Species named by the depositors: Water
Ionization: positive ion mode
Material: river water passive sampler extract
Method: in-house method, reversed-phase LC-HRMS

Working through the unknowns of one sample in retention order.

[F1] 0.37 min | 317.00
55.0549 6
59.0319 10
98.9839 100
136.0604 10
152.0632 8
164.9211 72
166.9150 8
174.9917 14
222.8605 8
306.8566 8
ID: Reads as inorganic or metal-containing ion. (p = 0.65)

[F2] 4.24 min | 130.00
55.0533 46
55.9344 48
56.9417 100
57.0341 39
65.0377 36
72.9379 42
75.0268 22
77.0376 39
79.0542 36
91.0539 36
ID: No annotation.

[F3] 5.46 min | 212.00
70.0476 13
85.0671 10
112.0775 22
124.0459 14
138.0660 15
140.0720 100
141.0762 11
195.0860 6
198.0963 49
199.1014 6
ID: Unknown.

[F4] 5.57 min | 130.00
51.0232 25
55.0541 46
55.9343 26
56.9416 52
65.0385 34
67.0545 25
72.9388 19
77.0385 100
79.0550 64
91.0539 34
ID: Not annotated.

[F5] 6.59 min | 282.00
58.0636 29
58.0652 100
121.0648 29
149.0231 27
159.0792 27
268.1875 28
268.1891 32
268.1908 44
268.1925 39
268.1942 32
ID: Fragments with one fitting formula: 58.0652 C3H8N+.

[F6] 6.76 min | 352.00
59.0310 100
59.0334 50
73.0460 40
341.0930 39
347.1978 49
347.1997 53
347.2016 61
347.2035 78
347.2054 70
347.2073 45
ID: No annotation.

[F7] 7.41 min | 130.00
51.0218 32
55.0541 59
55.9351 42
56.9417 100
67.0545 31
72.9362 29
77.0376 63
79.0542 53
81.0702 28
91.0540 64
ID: No annotation.

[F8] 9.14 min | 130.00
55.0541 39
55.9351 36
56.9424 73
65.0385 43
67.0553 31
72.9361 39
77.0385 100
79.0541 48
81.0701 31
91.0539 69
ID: Unknown.

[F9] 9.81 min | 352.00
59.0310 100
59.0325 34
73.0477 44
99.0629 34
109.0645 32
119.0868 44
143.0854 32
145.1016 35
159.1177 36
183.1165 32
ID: Fragments with one fitting formula: 143.0854 C11H11+, 109.0645 C7H9O+.

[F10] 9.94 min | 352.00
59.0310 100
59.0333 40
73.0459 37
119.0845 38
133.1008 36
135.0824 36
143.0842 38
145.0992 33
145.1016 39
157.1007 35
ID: No annotation.

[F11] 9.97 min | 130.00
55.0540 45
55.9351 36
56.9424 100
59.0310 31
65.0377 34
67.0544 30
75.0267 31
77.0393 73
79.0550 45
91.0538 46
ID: Unassigned.

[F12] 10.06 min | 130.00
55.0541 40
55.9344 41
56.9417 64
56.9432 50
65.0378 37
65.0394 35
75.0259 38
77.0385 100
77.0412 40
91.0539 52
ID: No annotation.

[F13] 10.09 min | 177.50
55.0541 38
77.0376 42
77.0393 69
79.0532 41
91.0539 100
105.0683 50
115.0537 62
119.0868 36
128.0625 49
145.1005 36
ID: No confident match or formula.

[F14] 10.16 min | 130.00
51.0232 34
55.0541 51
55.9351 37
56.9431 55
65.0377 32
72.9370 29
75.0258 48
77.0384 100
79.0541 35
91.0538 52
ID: No confident match or formula.

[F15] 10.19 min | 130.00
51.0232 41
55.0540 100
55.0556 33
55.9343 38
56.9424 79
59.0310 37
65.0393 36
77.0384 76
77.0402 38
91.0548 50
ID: No annotation.

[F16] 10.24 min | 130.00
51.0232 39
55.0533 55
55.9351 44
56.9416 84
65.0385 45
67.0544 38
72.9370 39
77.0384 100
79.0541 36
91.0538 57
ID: Not annotated.

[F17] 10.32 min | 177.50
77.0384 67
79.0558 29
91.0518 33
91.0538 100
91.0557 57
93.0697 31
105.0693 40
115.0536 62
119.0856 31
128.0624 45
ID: Unknown.

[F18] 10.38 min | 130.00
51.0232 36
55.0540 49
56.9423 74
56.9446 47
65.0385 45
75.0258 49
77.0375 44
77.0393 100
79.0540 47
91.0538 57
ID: Not annotated.

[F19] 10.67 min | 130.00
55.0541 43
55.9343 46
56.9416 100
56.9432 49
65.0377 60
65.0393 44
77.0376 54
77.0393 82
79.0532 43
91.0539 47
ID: Not annotated.

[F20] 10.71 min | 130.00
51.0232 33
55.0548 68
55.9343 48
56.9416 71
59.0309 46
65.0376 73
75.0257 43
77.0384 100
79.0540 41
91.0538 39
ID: No annotation.

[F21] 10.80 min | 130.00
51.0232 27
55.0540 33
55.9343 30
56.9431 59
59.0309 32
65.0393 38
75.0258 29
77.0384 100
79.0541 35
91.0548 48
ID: Unassigned.

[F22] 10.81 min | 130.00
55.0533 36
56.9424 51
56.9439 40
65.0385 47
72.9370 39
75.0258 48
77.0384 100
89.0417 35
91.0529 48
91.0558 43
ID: Unknown.

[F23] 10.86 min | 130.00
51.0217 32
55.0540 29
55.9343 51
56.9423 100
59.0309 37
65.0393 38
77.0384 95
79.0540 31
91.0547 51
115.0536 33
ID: Unknown.

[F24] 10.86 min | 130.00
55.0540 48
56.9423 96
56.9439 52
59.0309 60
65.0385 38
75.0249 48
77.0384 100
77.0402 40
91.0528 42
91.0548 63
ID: Unknown.

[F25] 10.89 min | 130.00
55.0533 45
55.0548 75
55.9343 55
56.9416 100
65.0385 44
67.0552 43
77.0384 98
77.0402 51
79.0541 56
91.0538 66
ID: Not annotated.

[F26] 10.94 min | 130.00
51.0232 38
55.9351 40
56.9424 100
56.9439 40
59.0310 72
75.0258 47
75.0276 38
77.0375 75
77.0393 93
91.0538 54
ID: Unassigned.

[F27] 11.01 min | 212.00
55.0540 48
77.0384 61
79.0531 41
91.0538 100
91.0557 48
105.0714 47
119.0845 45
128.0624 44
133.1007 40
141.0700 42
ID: Fragments with one fitting formula: 77.0384 C6H5+.

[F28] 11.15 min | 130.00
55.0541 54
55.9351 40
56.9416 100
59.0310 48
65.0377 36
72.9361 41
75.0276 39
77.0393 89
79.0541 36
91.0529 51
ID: Unassigned.

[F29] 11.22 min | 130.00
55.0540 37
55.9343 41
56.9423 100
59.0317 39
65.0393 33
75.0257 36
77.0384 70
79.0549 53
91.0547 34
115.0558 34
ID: No confident match or formula.

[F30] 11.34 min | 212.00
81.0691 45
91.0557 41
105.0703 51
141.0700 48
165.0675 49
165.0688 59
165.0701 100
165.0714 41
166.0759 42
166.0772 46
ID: No confident match or formula.

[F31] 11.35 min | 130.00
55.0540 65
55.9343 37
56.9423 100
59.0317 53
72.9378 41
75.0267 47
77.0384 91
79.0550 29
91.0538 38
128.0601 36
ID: Not annotated.

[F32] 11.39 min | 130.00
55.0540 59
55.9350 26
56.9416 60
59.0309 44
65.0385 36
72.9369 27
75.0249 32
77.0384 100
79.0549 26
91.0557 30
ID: Not annotated.

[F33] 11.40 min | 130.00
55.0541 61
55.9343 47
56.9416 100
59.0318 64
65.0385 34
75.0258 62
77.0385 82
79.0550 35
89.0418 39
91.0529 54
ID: Not annotated.

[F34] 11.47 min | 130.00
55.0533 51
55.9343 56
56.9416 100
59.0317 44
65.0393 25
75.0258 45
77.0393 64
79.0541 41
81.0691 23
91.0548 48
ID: Unknown.
